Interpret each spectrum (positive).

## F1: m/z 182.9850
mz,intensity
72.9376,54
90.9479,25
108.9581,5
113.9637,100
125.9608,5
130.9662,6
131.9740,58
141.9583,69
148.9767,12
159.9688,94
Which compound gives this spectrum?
Reads as inorganic or metal-containing ion. Elutes at 155 s.

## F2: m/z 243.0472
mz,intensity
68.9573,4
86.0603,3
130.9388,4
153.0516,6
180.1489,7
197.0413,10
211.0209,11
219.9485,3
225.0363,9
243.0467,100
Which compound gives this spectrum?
Neutral losses: H2O to 225.0363, CH4O to 211.0209, CH2O2 to 197.0413. Tentative composition C8H12NaO7+. Elutes at 117 s.

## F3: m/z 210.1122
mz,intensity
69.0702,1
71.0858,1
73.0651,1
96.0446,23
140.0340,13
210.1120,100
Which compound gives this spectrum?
Ion C11H16NO3+, likely [M+H]+ of C11H15NO3; structure open. Elutes at 153 s.

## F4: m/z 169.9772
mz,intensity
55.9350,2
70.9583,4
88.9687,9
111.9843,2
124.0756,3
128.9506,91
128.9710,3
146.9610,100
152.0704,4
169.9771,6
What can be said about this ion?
Reads as inorganic or metal-containing ion. Elutes at 125 s.

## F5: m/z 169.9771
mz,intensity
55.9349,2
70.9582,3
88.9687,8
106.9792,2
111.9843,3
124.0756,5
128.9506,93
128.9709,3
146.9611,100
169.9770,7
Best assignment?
Reads as inorganic or metal-containing ion. Elutes at 158 s.

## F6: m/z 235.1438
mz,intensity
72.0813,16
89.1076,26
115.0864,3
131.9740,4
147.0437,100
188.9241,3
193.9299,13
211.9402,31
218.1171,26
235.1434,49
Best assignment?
Neutral losses: NH3 to 218.1171. Likely Coumaroyl putrescin, NCCCCNC(=O)C=Cc1ccc(O)cc1 (C13H18N2O2, [M+H]+). Class: Cinnamic acids and derivatives. Elutes at 124 s.
Structure candidates for C13H18N2O2 [M+H]+, most likely first: Coumaroyl putrescin, NCCCCNC(=O)C=Cc1ccc(O)cc1, p=86%; something else, p=14%

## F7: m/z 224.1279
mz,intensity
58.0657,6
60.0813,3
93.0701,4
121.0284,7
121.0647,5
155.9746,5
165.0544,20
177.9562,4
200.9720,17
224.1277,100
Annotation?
Neutral losses: C3H9N to 165.0544. Tentative composition C12H18NO3+. Elutes at 174 s.

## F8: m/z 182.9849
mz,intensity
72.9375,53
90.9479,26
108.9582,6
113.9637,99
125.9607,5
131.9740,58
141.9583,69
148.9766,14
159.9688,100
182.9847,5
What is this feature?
Reads as inorganic or metal-containing ion. Elutes at 133 s.

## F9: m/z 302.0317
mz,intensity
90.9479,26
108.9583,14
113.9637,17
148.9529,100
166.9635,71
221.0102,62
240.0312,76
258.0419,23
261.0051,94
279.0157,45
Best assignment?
Likely iron adduct ion: FeC10H16NO6+. Elutes at 166 s.

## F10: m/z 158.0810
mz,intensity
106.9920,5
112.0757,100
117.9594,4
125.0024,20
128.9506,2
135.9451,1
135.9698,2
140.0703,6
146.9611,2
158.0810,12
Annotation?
Neutral losses: CH2O2 to 112.0757. Ion formula C7H12NO3+; adduct and structure open. A better scan would help confirm this. Elutes at 128 s.
Structure candidates for C7H13NO4 [M+H-H2O]+, most likely first: 2-aminoheptanedioic acid, NC(CCCCC(=O)O)C(=O)O, p=26%; something else, p=74%

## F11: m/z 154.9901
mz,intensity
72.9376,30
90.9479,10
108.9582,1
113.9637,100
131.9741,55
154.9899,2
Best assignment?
Reads as inorganic or metal-containing ion. Elutes at 162 s.

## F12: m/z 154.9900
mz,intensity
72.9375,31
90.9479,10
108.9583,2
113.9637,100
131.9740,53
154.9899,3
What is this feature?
Reads as inorganic or metal-containing ion. Elutes at 119 s.

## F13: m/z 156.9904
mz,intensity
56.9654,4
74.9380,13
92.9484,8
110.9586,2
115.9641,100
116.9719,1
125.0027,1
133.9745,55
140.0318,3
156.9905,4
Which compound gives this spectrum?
Reads as inorganic or metal-containing ion. Elutes at 189 s.

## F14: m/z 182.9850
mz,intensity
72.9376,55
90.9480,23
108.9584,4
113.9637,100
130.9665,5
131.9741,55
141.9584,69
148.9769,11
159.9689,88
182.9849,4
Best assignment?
Reads as inorganic or metal-containing ion. Elutes at 188 s.

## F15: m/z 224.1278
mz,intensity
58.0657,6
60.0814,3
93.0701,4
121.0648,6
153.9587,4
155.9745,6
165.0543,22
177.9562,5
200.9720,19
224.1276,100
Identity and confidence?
Neutral losses: C3H9N to 165.0543. Tentative composition C12H18NO3+. Elutes at 151 s.

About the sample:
Organism: Solanum
Instrument: Q Exactive Plus
Preparation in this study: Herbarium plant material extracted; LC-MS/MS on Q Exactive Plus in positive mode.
Method: positive mode, Q Exactive Plus
Material: herbarium plant specimen
Project: RFA Herbarium Solanum samples 2018
Tags: Solanum, Herbarium
